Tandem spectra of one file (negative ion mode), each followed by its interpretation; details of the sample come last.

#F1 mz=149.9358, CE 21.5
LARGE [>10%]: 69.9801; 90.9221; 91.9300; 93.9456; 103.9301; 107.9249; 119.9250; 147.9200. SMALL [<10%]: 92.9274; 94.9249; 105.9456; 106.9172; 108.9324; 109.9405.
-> Reads as inorganic or metal-containing ion. Estimated probability 0.80. Retention 2.6 min.

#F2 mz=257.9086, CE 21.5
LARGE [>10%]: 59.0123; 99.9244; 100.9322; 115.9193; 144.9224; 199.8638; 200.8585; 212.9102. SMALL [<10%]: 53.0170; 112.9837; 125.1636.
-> Reads as inorganic or metal-containing ion. Estimated probability 0.80. Retention 2.6 min.

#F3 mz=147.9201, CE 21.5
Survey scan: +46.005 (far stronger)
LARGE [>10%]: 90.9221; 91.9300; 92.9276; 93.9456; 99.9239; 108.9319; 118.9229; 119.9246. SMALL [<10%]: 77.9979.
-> Reads as inorganic or metal-containing ion. Estimated probability 0.80. Retention 2.7 min.

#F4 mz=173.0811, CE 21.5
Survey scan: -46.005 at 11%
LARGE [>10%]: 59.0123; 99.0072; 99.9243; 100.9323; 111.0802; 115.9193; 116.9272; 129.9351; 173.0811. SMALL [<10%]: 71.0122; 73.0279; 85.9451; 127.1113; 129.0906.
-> Reads as inorganic or metal-containing ion. Estimated probability 0.80. Retention 2.7 min.

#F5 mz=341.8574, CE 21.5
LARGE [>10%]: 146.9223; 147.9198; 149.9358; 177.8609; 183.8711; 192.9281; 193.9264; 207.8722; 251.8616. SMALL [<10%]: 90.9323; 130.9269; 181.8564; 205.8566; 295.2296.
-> Reads as inorganic or metal-containing ion. Estimated probability 0.80. Retention 2.6 min.

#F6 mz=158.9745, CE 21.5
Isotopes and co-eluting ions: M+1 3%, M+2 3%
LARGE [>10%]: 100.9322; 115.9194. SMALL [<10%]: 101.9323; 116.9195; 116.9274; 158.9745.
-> Reads as inorganic or metal-containing ion. Estimated probability 0.80. Retention 2.6 min.

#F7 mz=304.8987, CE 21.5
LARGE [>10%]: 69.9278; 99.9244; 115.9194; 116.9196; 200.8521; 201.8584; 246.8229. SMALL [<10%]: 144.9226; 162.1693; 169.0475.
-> Reads as inorganic or metal-containing ion. Estimated probability 0.65. Retention 2.7 min.

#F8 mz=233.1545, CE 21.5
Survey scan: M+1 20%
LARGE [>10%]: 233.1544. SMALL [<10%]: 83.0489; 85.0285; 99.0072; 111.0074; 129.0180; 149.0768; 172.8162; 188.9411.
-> Tentative composition C15H21O2-. Possibly formed in the source. Retention 2.7 min.

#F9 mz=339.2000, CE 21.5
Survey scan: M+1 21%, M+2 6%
LARGE [>10%]: 339.1995 [precursor]. SMALL [<10%]: 80.9406; 178.8573; 219.1754 [C15H23O-]; 248.8238.
-> Tentative composition C19H31O3S-. Estimated probability 0.52. Retention 2.7 min.

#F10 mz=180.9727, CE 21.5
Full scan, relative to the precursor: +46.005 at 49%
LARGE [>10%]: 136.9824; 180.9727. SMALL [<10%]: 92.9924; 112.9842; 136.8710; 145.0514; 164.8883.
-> Reads as inorganic or metal-containing ion. Estimated probability 0.80. Retention 2.6 min.

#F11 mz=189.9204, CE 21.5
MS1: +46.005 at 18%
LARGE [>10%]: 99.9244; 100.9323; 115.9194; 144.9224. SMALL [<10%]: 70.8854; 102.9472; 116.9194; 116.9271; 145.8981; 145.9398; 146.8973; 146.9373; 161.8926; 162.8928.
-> Reads as inorganic or metal-containing ion. Estimated probability 0.80. Retention 2.7 min.

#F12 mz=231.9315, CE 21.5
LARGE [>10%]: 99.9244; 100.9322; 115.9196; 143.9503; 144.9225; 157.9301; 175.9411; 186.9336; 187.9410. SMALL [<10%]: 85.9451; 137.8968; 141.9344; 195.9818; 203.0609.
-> Reads as inorganic or metal-containing ion. Estimated probability 0.80. Retention 2.6 min.

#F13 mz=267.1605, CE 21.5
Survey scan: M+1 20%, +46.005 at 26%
LARGE [>10%]: 223.1698 [C14H23O2- (CO2 lost)]; 267.1609 [precursor]. SMALL [<10%]: 59.0124; 70.9647; 85.8792; 141.0910; 210.0878.
-> Ion formula C15H23O4-; adduct and structure open. A better scan would help confirm this. Estimated probability 0.95. Retention 2.7 min.

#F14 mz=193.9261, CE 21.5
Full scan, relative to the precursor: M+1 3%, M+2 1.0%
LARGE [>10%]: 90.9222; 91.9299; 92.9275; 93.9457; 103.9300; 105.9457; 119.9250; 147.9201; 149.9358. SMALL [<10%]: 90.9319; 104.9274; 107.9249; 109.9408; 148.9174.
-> Reads as inorganic or metal-containing ion. Estimated probability 0.80. Retention 2.6 min.

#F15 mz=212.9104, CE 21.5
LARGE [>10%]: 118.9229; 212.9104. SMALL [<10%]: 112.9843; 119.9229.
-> Reads as inorganic or metal-containing ion. Estimated probability 0.80. Retention 2.7 min.

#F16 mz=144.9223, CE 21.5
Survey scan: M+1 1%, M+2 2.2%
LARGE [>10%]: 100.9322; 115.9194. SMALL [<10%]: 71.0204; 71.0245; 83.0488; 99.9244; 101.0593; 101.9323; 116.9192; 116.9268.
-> Reads as inorganic or metal-containing ion. Estimated probability 0.80. Retention 2.6 min.

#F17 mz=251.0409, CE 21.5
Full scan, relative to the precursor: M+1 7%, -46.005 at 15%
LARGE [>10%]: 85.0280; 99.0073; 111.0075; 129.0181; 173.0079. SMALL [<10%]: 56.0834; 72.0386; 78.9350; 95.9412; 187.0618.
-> Ion formula C8H11O9-; adduct and structure open. Retention 2.7 min.

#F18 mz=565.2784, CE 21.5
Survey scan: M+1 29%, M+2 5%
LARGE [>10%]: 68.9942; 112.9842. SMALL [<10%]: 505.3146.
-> Tentative composition C31H42NaO8-. Another ion of the same compound would help confirm this. Retention 2.7 min.

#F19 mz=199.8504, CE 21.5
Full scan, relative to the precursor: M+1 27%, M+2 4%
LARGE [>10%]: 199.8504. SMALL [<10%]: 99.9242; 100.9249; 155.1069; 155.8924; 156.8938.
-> Reads as inorganic or metal-containing ion. Estimated probability 0.80. Retention 2.7 min.

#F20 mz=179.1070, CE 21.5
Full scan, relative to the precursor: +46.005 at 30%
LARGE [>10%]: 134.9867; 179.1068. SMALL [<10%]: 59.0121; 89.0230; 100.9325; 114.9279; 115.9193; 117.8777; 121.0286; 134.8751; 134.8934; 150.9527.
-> Reads as inorganic or metal-containing ion. Estimated probability 0.80. Retention 2.7 min.

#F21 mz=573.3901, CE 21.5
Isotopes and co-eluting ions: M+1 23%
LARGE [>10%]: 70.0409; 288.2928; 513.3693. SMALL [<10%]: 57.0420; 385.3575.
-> Precursor loses C2H4O2 to 513.3693. No formula scored well. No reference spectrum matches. Retention 2.7 min.

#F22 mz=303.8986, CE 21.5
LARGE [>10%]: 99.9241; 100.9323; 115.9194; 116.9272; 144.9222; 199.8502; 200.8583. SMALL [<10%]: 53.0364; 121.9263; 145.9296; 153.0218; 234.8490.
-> Reads as inorganic or metal-containing ion. Estimated probability 0.80. Retention 2.7 min.

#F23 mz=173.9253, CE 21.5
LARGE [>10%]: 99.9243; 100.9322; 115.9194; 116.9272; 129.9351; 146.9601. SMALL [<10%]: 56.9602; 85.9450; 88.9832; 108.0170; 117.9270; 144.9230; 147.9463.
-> Reads as inorganic or metal-containing ion. Estimated probability 0.80. Retention 2.7 min.

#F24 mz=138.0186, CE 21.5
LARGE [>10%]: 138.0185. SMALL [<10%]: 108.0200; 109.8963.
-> Reads as inorganic or metal-containing ion. A better scan would help confirm this. Estimated probability 0.78. Retention 2.7 min.

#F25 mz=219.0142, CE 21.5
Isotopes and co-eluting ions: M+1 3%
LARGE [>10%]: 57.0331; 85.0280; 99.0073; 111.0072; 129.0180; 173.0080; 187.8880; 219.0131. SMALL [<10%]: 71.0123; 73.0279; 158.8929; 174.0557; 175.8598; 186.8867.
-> Tentative composition C7H7O8-. Retention 2.7 min.

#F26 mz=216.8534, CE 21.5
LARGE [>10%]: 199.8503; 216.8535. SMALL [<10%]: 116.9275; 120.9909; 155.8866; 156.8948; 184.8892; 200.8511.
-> Reads as inorganic or metal-containing ion. Estimated probability 0.80. Retention 2.6 min.

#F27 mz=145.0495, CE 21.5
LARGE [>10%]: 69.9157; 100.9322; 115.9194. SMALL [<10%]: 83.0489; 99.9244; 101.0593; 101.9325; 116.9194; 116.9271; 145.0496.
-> Reads as inorganic or metal-containing ion. Estimated probability 0.80. The spectrum may be mixed. Retention 2.7 min.

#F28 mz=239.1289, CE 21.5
LARGE [>10%]: 69.9867; 154.0624; 195.1384 [C12H19O2- (CO2 lost)]; 223.0284; 239.1281 [precursor]. SMALL [<10%]: 73.9450; 97.1147; 101.0591; 112.9840.
-> C13H19O4-; most likely C13H20O4 as [M-H]-. No structure assigned. A better scan would help confirm this. Estimated probability 0.74. Retention 2.6 min.

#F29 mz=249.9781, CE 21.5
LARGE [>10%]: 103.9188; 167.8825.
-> Reads as inorganic or metal-containing ion. A better scan would help confirm this. Estimated probability 0.78. The spectrum may be mixed. Retention 2.7 min.

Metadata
Organism: Solanum lycopersicum
Mass spectrometer: Thermo Q Exactive Plus Orbitrap
Study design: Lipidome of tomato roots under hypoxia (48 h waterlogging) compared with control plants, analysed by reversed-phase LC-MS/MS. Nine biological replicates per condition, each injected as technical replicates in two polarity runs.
Sample: treatment: hypoxia (48 h waterlogging); extract: isopropanol/chloroform/methanol lipid extraction; material: roots; method: C30 reversed phase, negative mode; strain: Moneymaker
Title: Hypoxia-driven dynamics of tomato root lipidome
